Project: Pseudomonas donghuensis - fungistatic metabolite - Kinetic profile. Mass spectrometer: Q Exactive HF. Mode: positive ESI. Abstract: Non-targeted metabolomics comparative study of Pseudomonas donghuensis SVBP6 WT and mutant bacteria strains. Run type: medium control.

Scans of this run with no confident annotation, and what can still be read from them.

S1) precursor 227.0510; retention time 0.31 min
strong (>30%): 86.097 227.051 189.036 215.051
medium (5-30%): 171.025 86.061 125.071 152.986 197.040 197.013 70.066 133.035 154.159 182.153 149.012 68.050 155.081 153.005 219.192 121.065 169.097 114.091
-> Mass differences fit CH2O to 197.040. Low-mass fragments fit 86.061 C4H8NO+.

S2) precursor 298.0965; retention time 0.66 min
strong (>30%): 136.062 [C5H6N5+]
medium (5-30%): 223.151 286.027 63.007 [CH3O3+] 137.065 284.024 227.177
weak (<5%): 130.065 [C9H8N+] 77.023
-> Likely formula C11H15N5O3S ([M+H]+, ion C11H16N5O3S+). Estimated probability 0.73.
Candidates for C11H15N5O3S [M+H]+, with the chance of each: 0.18 5'-methylthioadenosine, CSCC1OC(n2cnc3c(N)ncnc32)C(O)C1O; 0.82 other

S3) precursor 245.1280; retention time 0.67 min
strong (>30%): 197.092
medium (5-30%): 86.097 [C5H12N+] 70.066 [C4H8N+] 91.055 [C7H7+] 245.127 [C14H17N2O2+ precursor] 120.081 [C8H10N+] 121.065 [C8H9O+] 175.087 [C10H11N2O+ (loss of C4H6O)] 181.097 [C9H13N2O2+ (loss of C5H4)] 130.065 [C9H8N+] 203.081 [C11H11N2O2+ (loss of C3H6)] 227.117 [C14H15N2O+ (loss of H2O)] 141.065 [C6H9N2O2+] 157.076 [C10H9N2+ (loss of C4H8O2)] 154.073 169.096 [C8H13N2O2+ (loss of C6H4)]
weak (<5%): 98.060 [C5H8NO+] 197.071 [C12H9N2O+ (loss of C2H8O)] 121.075 [C7H9N2+] 125.070 [C6H9N2O+] 107.060 [C6H7N2+] 158.060
-> The ion is C14H17N2O2+. Likely class: Carboxylic acids and derivatives. Estimated probability 0.98.

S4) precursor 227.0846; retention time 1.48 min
strong (>30%): 70.066 [C4H8N+] 86.097 [C5H12N+] 227.084 [C10H15N2O2S+ precursor] 102.038 [C4H8NS+] 199.090 [C9H15N2OS+ (loss of CO)]
medium (5-30%): 86.061 [C4H8NO+] 219.277 156.047 [C7H10NOS+ (loss of C3H5NO)] 114.055 [C5H8NO2+] 167.081 [C8H11N2O2+ (loss of C2H4S)] 114.091 [C6H12NO+] 85.011 [C4H5S+] 68.050 [C4H6N+] 181.134 153.139 209.129
weak (<5%): 216.049 98.060 [C5H8NO+] 136.112 [C9H14N+ (loss of CHNO2S)] 125.071 [C6H9N2O+] 128.172 74.990
-> Likely formula C10H14N2O2S ([M+H]+, ion C10H15N2O2S+). Likely class: Carboxylic acids and derivatives. Estimated probability 0.86.
Candidates for C10H14N2O2S [M+H]+, with the chance of each: 0.11 5-sulfanyl-1,7-diazatricyclo[7.3.0.03,7]dodecane-2,8-dione, O=C1C2CC(S)CN2C(=O)C2CCCN12; 0.08 O=C1C2CSCCN2C(=O)C2CCCN12 (in silico); 0.04 CC1SCC2C(=O)N3CCCC3C(=O)N12 (in silico); 0.77 other

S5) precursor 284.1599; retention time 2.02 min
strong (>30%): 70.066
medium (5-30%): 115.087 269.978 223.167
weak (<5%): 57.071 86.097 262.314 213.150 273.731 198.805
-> Low-mass fragments fit 115.087 C5H11N2O+, 70.066 C4H8N+. Candidate ion formulas, none certain: C13H22N3O4+ 0.15.

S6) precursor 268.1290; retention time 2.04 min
strong (>30%): 127.087 [C6H11N2O+] 173.092 [C7H13N2O3+ (loss of C5H5NO)] 86.060 [C4H8NO+]
medium (5-30%): 155.082 [C7H11N2O2+] 136.062 183.078 85.040 [C3H5N2O+] 70.066 [C4H8N+]
-> Tentative composition C12H18N3O4+. Estimated probability 0.58.
Candidates for C12H17N3O4 [M+H]+, with the chance of each: 0.16 CCCC1NC(=O)N(CC(=O)N2CCCC2=O)C1=O (in silico); 0.84 other

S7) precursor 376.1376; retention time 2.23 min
strong (>30%): 256.095 [C13H13F3NO+] 376.135 [C18H17F3N5O+ precursor]
medium (5-30%): 243.089 257.102 201.090 221.173 242.080 [C12H11F3NO+] 213.090 [C12H12F3+] 288.086 303.341 311.337 231.242
-> Tentative composition C18H17F3N5O+. Estimated probability 0.81.

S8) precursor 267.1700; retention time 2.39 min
strong (>30%): 142.123 [C8H16NO+]
medium (5-30%): 267.169 [C14H23N2O3+ precursor] 70.066 [C4H8N+] 223.185
weak (<5%): 108.880
-> Likely formula C14H22N2O3 ([M+H]+, ion C14H23N2O3+). Likely class: Carboxylic acids and derivatives. Estimated probability 0.89.
